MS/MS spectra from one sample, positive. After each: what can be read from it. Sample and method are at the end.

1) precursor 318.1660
70.0658 27 C4H8N+
72.0814 22 C4H10N+
86.0970 95 C5H12N+
88.0398 5 C3H6NO2+
90.0554 6 C3H8NO2+
98.0605 12 C5H8NO+
110.0603 6 C6H8NO+
112.0872 7 C5H10N3+
114.0552 8 C5H8NO2+
116.0708 8 C5H10NO2+
118.0865 16 C5H12NO2+
129.1024 20 C6H13N2O+
130.0976 7 C5H12N3O+
138.0550 7 C7H8NO2+
144.0654 9 C6H10NO3+
155.0814 6 C7H11N2O2+
158.0924 12 C6H12N3O2+
159.0764 5 C6H11N2O3+
175.1071 12
175.1191 26
183.0767 8 C8H11N2O3+
183.1127 14 C9H15N2O2+
187.0714 6 C7H11N2O4+
189.1232 4 C8H17N2O3+
201.0981 100
201.1230 19 C9H17N2O3+
205.0819 16 C7H13N2O5+
229.1182 25 C10H17N2O4+ (loss of C3H7NO2)
Result: Likely formula C13H23N3O6 ([M+H]+, ion C13H24N3O6+). This scan alone may not settle the call. Eluted at 265 s.

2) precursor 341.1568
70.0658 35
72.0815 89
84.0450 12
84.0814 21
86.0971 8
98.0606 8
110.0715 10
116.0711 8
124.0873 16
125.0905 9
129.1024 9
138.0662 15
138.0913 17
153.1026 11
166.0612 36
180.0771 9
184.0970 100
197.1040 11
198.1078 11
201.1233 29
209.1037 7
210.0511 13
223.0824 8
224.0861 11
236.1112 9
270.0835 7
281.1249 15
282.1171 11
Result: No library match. Formula: undetermined. Fragments with one fitting formula: 153.1026 C8H13N2O+, 138.0913 C8H12NO+, 138.0662 C6H8N3O+, 129.1024 C6H13N2O+, 124.0873 C6H10N3+, 116.0711 C5H10NO2+, 110.0715 C5H8N3+, 98.0606 C5H8NO+, 86.0971 C5H12N+, 84.0814 C5H10N+, 84.0450 C4H6NO+, 72.0815 C4H10N+, 70.0658 C4H8N+. Commonly read as 84.0814 (lysine or pipecolate immonium), 70.0658 (proline immonium), though other structures fit. Eluted at 284 s.

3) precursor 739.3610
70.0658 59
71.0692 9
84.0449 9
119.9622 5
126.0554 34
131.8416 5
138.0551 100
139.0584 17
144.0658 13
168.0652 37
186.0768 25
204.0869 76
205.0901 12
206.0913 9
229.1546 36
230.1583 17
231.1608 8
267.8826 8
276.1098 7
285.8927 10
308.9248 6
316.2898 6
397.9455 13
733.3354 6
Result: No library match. Formula: undetermined. Fragments with one fitting formula: 144.0658 C6H10NO3+, 138.0551 C7H8NO2+, 126.0554 C6H8NO2+, 84.0449 C4H6NO+, 70.0658 C4H8N+. Commonly read as 70.0658 (proline immonium), though other structures fit. Eluted at 264 s.

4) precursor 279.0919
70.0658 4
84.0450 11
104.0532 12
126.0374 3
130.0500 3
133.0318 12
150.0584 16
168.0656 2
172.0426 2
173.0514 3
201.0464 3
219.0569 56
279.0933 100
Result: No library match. Formula: undetermined. Fragments with one fitting formula: 84.0450 C4H6NO+, 70.0658 C4H8N+. Commonly read as 84.0450 (glutamate or glutamine fragment), though other structures fit. Eluted at 279 s.

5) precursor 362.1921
70.0659 51 C4H8N+
72.0815 48 C4H10N+
74.0608 100 C3H8NO+
76.0223 37
86.0970 52 C5H12N+
87.1001 20
98.0606 77 C5H8NO+
102.0555 19 C4H8NO2+
118.0865 37 C5H12NO2+
120.0660 25 C4H10NO3+
126.0553 14 C6H8NO2+
144.0655 62 C6H10NO3+
156.0477 33
158.0635 59
175.0898 23
184.0435 20
185.0920 43 C8H13N2O3+
203.1026 32 C8H15N2O4+
204.0685 22
221.0954 44
227.1030 14 C10H15N2O4+
229.0635 22
231.0975 26 C9H15N2O5+
242.0333 19
247.0747 51
286.1394 25 C12H20N3O5+ (loss of C3H8O2)
310.1402 16 C14H20N3O5+ (loss of CH8O2)
328.1505 54 C14H22N3O6+ (loss of CH6O)
Result: Likely formula C15H27N3O7 ([M+H]+, ion C15H28N3O7+). Eluted at 271 s.

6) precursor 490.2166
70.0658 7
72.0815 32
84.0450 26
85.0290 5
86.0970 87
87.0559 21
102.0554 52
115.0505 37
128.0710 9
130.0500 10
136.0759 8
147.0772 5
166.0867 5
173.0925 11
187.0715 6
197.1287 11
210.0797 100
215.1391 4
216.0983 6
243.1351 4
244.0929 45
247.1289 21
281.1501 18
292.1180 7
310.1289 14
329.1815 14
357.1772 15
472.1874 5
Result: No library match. Formula: undetermined. Fragments with one fitting formula: 173.0925 C7H13N2O3+, 166.0867 C9H12NO2+, 136.0759 C8H10NO+, 130.0500 C5H8NO3+, 128.0710 C6H10NO2+, 115.0505 C4H7N2O2+, 102.0554 C4H8NO2+, 87.0559 C3H7N2O+, 86.0970 C5H12N+, 85.0290 C4H5O2+, 84.0450 C4H6NO+, 72.0815 C4H10N+, 70.0658 C4H8N+. Commonly read as 86.0970 (leucine or isoleucine immonium), 84.0450 (glutamate or glutamine fragment), though other structures fit. Eluted at 272 s.

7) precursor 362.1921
70.0659 47 C4H8N+
72.0815 45 C4H10N+
74.0608 100 C3H8NO+
76.0222 34
84.0449 15 C4H6NO+
86.0971 42 C5H12N+
98.0605 61 C5H8NO+
102.0553 17 C4H8NO2+
118.0866 41 C5H12NO2+
120.0658 22 C4H10NO3+
126.0548 16 C6H8NO2+
144.0657 75 C6H10NO3+
156.0479 26
158.0634 50
175.0901 24
184.0427 12
185.0921 39 C8H13N2O3+
203.1025 27 C8H15N2O4+
204.0692 20
221.0952 31
221.1142 14 C8H17N2O5+
227.1031 14 C10H15N2O4+
229.0642 21
231.0966 18
242.0337 13
247.0751 39
286.1400 23 C12H20N3O5+ (loss of C3H8O2)
328.1506 75 C14H22N3O6+ (loss of CH6O)
Result: Likely formula C15H27N3O7 ([M+H]+, ion C15H28N3O7+). Eluted at 270 s.

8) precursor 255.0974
70.0659 13 C4H8N+
71.0499 3
72.0451 26 C3H6NO+
86.0971 8 C5H12N+
95.0609 9 C5H7N2+
99.0556 3
106.0866 4
110.0717 3
113.0713 5 C5H9N2O+
114.0553 100 C5H8NO2+
123.0443 6 C7H7O2+
124.0396 8 C6H6NO2+
131.0816 3
141.0659 29 C6H9N2O2+
154.0976 5
183.0767 5 C8H11N2O3+ (loss of C3H4O2)
200.1029 9
Result: Best ion formula, uncertain: C11H15N2O5+. Eluted at 271 s.

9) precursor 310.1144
70.0659 100 C4H8N+
72.0815 8 C4H10N+
98.0606 7 C5H8NO+
110.0716 13 C5H8N3+
116.0709 5 C5H10NO2+
126.0553 5 C6H8NO2+
129.1026 3
136.0618 25 C5H6N5+
137.0661 6
156.0769 14 C6H10N3O2+
161.1074 5 C10H13N2+
169.1334 6
197.1284 7
199.0688 6
213.1235 16
215.1391 48
266.1133 4
294.1088 17
294.1450 4
Result: Likely formula C12H15N5O5 ([M+H]+, ion C12H16N5O5+). This scan alone may not settle the call. Eluted at 283 s.
Possible structures for C12H15N5O5 [M+H]+ (probability): 0.07 CC(=O)OC1C(O)C(CO)OC1n1cnc2c(N)ncnc21; 0.06 CC(=O)OC1C(CO)OC(n2cnc3c(N)ncnc32)C1O; 0.87 not listed

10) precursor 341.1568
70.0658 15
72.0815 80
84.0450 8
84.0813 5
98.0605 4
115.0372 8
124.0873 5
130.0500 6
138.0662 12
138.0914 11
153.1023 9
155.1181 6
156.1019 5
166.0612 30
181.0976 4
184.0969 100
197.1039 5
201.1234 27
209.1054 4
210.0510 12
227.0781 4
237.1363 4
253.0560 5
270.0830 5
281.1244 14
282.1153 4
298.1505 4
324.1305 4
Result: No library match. Tentative formulas, best first: C13H21N6O5+ (score 0.58, explains 93%). The first would be C13H20N6O5 as [M+H]+. If C13H21N6O5+: assigned ions: 281.1244 C12H17N4O4+, 270.0830 C9H12N5O5+, 227.0781 C8H11N4O4+, 210.0510 C8H8N3O4+, 201.1234 C9H17N2O3+, 197.1039 C8H13N4O2+, 184.0969 C9H14NO3+, 166.0612 C7H8N3O2+, 156.1019 C8H14NO2+, 155.1181 C8H15N2O+, 153.1023 C8H13N2O+, 138.0914 C8H12NO+, 138.0662 C6H8N3O+, 130.0500 C5H8NO3+, 124.0873 C6H10N3+, 98.0605 C5H8NO+, 84.0813 C5H10N+, 84.0450 C4H6NO+, 72.0815 C4H10N+, 70.0658 C4H8N+. Eluted at 278 s.

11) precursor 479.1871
70.0658 8 C4H8N+
84.0450 11 C4H6NO+
96.0450 13 C5H6NO+
98.0607 5 C5H8NO+
110.0718 9
126.0552 28 C6H8NO2+
127.0588 6
128.0601 4
138.0551 100 C7H8NO2+
139.0587 31
140.0599 19
144.0656 13 C6H10NO3+
146.0708 5
168.0656 19 C8H10NO3+
169.0692 7
170.0707 7
172.9519 11
186.0763 12 C8H12NO4+
187.0803 9
188.0809 7
204.0868 26 C8H14NO5+
205.0902 17
206.0915 17
228.9788 4
246.9891 6
252.9185 6
364.9714 6
382.9823 20
Result: Likely (NAG)(NAM)-None, CC(=O)NC1C(OC2C(CO)OC(O)C(NC(C)=O)C2OC(C)C(=O)O)OC(CO)C(O)C1O or a close isomer (C19H32N2O13, [M+H-H2O]+). Eluted at 267 s.
Possible structures (probability): 0.12 (NAG)(NAM)-None, CC(=O)NC1C(OC2C(CO)OC(O)C(NC(C)=O)C2OC(C)C(=O)O)OC(CO)C(O)C1O as [M+H-H2O]+; 0.04 (NAG)(anNAM)-None, CC(=O)NC1C(OC2C3COC(O3)C(NC(C)=O)C2OC(C)C(=O)O)OC(CO)C(O)C1O as [M+H]+; 0.84 not listed

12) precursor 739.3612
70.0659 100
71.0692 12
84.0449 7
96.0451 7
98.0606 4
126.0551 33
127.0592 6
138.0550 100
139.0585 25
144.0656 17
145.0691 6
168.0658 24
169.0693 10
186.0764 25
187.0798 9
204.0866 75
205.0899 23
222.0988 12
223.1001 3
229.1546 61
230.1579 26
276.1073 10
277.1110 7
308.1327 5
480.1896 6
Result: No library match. Formula: undetermined. Fragments with one fitting formula: 168.0658 C8H10NO3+, 144.0656 C6H10NO3+, 138.0550 C7H8NO2+, 126.0551 C6H8NO2+, 96.0451 C5H6NO+, 84.0449 C4H6NO+. Eluted at 265 s.

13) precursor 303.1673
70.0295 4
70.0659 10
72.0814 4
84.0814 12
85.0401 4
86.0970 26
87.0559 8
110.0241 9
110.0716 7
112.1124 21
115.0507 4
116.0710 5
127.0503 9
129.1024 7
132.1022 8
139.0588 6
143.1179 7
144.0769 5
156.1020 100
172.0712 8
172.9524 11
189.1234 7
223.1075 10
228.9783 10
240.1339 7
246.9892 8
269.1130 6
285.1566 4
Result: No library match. Tentative formulas, best first: C10H28N2O6P+ (score 0.18, explains 62%). Fragments with one fitting formula: 156.1020 C8H14NO2+, 143.1179 C7H15N2O+, 132.1022 C6H14NO2+, 129.1024 C6H13N2O+, 127.0503 C5H7N2O2+, 112.1124 C7H14N+, 110.0716 C5H8N3+, 110.0241 C5H4NO2+, 87.0559 C3H7N2O+, 86.0970 C5H12N+, 84.0814 C5H10N+. Commonly read as 86.0970 (leucine or isoleucine immonium), though other structures fit. Eluted at 268 s.

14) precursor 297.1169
110.0216 4 C3H5NNaO2+
127.0479 4 C3H8N2NaO2+
138.0639 3
153.0271 5 C4H6N2NaO3+
154.0475 30 C5H9NNaO3+
163.0478 17 C6H8N2NaO2+
179.0792 6 C7H12N2NaO2+
184.0694 7 C5H11N3NaO3+
193.0586 3
194.0901 9 C7H13N3NaO2+
222.0849 35 C8H13N3NaO3+ (loss of C2H5NO2)
223.0689 16 C8H12N2NaO4+ (loss of C2H6N2O)
240.0954 35 C8H15N3NaO4+ (loss of C2H3NO)
266.0747 100 C9H13N3NaO5+ (loss of CH5N)
297.1169 79 C10H18N4NaO5+ precursor
Result: Best ion formula, uncertain: C10H18N4NaO5+. Eluted at 275 s.
Possible structures for C10H18N4O5 [M+Na]+ (probability): 0.13 CNC(=O)NCC(NC(=O)CCNC(C)=O)C(=O)O (in silico); 0.87 not listed

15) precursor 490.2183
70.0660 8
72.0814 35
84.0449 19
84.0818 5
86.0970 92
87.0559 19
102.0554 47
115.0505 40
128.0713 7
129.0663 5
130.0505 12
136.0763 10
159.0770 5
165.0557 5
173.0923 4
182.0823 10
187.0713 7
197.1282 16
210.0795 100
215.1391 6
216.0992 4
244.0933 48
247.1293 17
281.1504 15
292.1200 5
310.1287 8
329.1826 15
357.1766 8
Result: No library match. Formula: undetermined. Fragments with one fitting formula: 159.0770 C6H11N2O3+, 136.0763 C8H10NO+, 130.0505 C5H8NO3+, 128.0713 C6H10NO2+, 115.0505 C4H7N2O2+, 102.0554 C4H8NO2+, 87.0559 C3H7N2O+, 86.0970 C5H12N+, 84.0449 C4H6NO+, 72.0814 C4H10N+. Commonly read as 86.0970 (leucine or isoleucine immonium), 84.0449 (glutamate or glutamine fragment), though other structures fit. Eluted at 269 s.

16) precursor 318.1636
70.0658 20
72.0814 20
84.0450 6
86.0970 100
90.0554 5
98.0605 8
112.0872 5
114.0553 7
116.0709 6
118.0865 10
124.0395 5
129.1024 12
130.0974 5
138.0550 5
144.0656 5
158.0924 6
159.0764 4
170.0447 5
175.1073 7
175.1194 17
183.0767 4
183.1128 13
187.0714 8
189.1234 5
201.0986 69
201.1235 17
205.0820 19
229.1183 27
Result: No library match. Formula: undetermined. Fragments with one fitting formula: 129.1024 C6H13N2O+, 118.0865 C5H12NO2+, 116.0709 C5H10NO2+, 114.0553 C5H8NO2+, 98.0605 C5H8NO+, 90.0554 C3H8NO2+, 86.0970 C5H12N+, 84.0450 C4H6NO+, 72.0814 C4H10N+, 70.0658 C4H8N+. Commonly read as 86.0970 (leucine or isoleucine immonium), 70.0658 (proline immonium), though other structures fit. Eluted at 262 s.

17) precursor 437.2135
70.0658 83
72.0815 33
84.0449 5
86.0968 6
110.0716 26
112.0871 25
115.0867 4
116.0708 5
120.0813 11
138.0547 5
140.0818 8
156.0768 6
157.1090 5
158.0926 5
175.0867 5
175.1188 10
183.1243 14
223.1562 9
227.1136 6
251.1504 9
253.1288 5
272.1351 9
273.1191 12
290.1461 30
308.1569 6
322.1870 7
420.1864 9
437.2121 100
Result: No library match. Formula: undetermined. Fragments with one fitting formula: 158.0926 C6H12N3O2+, 157.1090 C6H13N4O+, 156.0768 C6H10N3O2+, 140.0818 C6H10N3O+, 120.0813 C8H10N+, 116.0708 C5H10NO2+, 115.0867 C5H11N2O+, 112.0871 C5H10N3+, 110.0716 C5H8N3+, 86.0968 C5H12N+, 84.0449 C4H6NO+, 72.0815 C4H10N+, 70.0658 C4H8N+. Commonly read as 110.0716 (histidine immonium), 70.0658 (proline immonium), though other structures fit. Eluted at 286 s.

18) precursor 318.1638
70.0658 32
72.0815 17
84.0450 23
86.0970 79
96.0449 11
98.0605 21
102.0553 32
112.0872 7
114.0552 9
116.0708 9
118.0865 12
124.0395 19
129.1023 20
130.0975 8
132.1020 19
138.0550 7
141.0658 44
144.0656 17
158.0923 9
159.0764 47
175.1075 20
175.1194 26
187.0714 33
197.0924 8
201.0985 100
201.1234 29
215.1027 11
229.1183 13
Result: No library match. Formula: undetermined. Fragments with one fitting formula: 132.1020 C6H14NO2+, 130.0975 C5H12N3O+, 129.1023 C6H13N2O+, 118.0865 C5H12NO2+, 116.0708 C5H10NO2+, 114.0552 C5H8NO2+, 112.0872 C5H10N3+, 102.0553 C4H8NO2+, 98.0605 C5H8NO+, 96.0449 C5H6NO+, 86.0970 C5H12N+, 84.0450 C4H6NO+, 72.0815 C4H10N+, 70.0658 C4H8N+. Commonly read as 86.0970 (leucine or isoleucine immonium), 84.0450 (glutamate or glutamine fragment), 70.0658 (proline immonium), though other structures fit. Eluted at 282 s.

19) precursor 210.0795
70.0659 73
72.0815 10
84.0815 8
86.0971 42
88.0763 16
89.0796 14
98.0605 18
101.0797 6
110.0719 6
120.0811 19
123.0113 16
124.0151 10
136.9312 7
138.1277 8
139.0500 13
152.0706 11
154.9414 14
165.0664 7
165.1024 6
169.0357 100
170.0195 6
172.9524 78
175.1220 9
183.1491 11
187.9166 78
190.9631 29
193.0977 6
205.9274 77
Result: Best ion formula, uncertain: C7H16NO4S+. This scan alone may not settle the call. Much of the strong signal is not assigned to this ion. Eluted at 276 s.

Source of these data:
Species: Streptomyces clavuligerus
MS platform: Q Exactive
Genotype: nocE overexpression
Extract: methanol
Dataset: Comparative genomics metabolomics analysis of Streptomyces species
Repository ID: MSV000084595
